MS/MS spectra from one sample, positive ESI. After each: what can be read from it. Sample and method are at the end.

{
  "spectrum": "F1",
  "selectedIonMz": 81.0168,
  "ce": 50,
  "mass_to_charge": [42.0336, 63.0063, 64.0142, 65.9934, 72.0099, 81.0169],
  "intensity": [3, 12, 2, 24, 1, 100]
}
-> Neutral losses: H2O to 63.0063. Low-mass fragments fit 42.0336 C2H4N+. Eluted at 1.2 min.

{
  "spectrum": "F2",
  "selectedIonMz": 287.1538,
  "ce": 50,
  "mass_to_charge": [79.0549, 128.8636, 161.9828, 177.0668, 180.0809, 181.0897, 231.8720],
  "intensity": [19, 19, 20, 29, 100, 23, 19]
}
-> Ion formula probably C20H19N2+. This scan alone may not settle the call. Confidence 0.83. Eluted at 1.2 min.
Assigned peaks: 180.0809: C13H10N+; 79.0549: C6H7+

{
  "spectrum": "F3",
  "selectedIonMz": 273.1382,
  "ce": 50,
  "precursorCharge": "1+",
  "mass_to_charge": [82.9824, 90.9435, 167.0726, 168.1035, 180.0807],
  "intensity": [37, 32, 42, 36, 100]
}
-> Ion formula probably C19H17N2+. This scan alone may not settle the call. Confidence 0.87. Eluted at 1.2 min.
Chance of each structure for C19H16N2 [M+H]+: 0.20 N,N'-diphenylbenzenecarboximidamide, c1ccc(N=C(Nc2ccccc2)c2ccccc2)cc1; 0.80 other
Assigned peaks: 180.0807: C13H10N+; 167.0726: C12H9N+•

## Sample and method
Organism: Homo sapiens (uninfected)
Instrument: Thermo Orbitrap Exploris 240
Time: 12 h
Material: red blood cells
Health: uninfected
Treatment: vehicle (DMSO)
Sample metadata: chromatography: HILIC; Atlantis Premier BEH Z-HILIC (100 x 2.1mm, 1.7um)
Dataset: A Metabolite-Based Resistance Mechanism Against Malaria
